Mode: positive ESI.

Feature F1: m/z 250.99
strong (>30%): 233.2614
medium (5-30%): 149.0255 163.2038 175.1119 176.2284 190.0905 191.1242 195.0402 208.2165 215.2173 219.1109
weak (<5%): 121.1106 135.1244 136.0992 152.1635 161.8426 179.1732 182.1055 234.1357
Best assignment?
Reads as inorganic or metal-containing ion. A better scan would help confirm this. Elutes at 4854 s.

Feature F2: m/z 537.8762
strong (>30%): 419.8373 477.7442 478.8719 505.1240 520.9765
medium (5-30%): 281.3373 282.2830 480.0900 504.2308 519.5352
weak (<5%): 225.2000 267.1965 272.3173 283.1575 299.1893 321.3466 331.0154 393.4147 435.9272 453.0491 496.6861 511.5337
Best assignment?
Reads as inorganic or metal-containing ion. A better scan would help confirm this. Elutes at 4898 s.

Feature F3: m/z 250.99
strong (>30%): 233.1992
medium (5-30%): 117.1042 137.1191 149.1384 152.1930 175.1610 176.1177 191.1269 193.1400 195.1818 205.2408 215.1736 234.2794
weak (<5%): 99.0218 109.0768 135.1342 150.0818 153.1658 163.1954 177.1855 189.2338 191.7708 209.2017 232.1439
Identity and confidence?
Reads as inorganic or metal-containing ion. A better scan would help confirm this. Elutes at 4935 s.

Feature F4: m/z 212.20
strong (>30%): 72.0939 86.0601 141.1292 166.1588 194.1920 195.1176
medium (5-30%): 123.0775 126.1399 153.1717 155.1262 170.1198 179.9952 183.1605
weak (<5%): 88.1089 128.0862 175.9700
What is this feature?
Small ions: 166.1588 C11H20N+, 86.0601 C4H8NO+. No formula scored well. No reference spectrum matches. Elutes at 4956 s.

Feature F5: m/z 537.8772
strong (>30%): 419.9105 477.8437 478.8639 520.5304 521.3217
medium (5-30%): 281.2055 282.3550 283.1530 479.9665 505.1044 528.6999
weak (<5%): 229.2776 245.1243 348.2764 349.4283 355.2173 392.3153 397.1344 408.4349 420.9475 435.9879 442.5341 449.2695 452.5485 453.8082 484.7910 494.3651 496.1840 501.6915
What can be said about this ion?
Reads as inorganic or metal-containing ion. A better scan would help confirm this. Elutes at 4963 s.

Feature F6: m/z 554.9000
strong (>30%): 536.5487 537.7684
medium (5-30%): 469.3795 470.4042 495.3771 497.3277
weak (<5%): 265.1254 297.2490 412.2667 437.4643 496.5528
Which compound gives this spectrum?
Reads as inorganic or metal-containing ion. A better scan would help confirm this. Elutes at 4992 s.

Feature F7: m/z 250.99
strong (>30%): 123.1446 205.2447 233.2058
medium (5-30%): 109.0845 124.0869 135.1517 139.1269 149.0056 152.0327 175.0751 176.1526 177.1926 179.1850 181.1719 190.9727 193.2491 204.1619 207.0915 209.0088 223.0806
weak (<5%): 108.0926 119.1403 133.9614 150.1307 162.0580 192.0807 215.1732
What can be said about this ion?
Reads as inorganic or metal-containing ion. A better scan would help confirm this. Elutes at 5017 s.

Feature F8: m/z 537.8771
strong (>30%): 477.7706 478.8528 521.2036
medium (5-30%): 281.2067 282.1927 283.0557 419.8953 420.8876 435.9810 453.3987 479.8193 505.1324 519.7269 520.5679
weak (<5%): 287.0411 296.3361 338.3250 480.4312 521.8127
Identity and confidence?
Reads as inorganic or metal-containing ion. A better scan would help confirm this. Elutes at 5029 s.

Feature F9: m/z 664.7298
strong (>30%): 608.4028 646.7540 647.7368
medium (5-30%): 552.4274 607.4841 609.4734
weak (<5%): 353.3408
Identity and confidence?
Reads as inorganic or metal-containing ion. Elutes at 5040 s.

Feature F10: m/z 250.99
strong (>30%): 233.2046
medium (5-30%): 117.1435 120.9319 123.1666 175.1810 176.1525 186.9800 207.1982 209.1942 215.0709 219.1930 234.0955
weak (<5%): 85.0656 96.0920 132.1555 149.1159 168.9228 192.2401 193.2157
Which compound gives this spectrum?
Reads as inorganic or metal-containing ion. A better scan would help confirm this. Elutes at 5082 s.

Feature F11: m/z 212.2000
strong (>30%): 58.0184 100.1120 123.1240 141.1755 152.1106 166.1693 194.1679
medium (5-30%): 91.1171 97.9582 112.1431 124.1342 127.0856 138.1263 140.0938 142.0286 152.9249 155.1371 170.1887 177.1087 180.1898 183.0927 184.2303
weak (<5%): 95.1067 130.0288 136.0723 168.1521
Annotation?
Small ions: 100.1120 C6H14N+. No formula scored well. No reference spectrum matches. Elutes at 5086 s.

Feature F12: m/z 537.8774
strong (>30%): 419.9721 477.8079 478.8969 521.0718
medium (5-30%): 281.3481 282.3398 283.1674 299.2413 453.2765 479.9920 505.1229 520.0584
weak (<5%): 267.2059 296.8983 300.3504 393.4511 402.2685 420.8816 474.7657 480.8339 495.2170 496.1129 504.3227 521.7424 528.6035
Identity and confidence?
Reads as inorganic or metal-containing ion. A better scan would help confirm this. Elutes at 5094 s.

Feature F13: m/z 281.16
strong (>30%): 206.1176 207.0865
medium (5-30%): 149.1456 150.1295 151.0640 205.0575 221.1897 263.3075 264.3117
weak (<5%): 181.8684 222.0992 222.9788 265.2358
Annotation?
No formula scored well. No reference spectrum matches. Elutes at 5097 s.

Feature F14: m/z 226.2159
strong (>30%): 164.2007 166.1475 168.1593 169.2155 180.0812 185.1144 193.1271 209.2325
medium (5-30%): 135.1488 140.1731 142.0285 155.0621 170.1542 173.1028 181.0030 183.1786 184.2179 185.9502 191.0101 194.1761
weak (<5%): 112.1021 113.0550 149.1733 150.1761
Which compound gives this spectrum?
Small ions: 170.1542 C10H20NO+. No formula scored well. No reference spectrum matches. Elutes at 5113 s.

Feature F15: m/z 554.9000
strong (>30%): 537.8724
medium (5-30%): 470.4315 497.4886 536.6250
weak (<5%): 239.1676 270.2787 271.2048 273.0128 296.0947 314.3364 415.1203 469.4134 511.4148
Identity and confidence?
Reads as inorganic or metal-containing ion. Elutes at 5123 s.

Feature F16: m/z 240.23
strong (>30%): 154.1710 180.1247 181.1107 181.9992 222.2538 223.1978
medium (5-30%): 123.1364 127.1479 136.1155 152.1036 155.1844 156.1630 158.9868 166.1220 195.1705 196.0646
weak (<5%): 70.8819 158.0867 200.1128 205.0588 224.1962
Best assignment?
Small ions: 127.1479 C9H19+. No formula scored well. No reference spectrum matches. Elutes at 5136 s.

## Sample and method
Source: Homo sapiens
Acquired on: LTQ Orbitrap Velos
Study design: Primary human microvascular endothelial cells were infected with icMERS-CoV or mock-treated, and lipids were profiled over a 0 to 48 h time course. The design compares infected cells with time-matched mock controls to capture the host lipidome response.
This injection: material: primary human microvascular endothelial cells; time: 48 h; method: lipidomics, positive mode, HSS T3 column, LTQ Orbitrap Velos; extract: MPLEx chloroform phase (lipids); treatment: mock infection
Data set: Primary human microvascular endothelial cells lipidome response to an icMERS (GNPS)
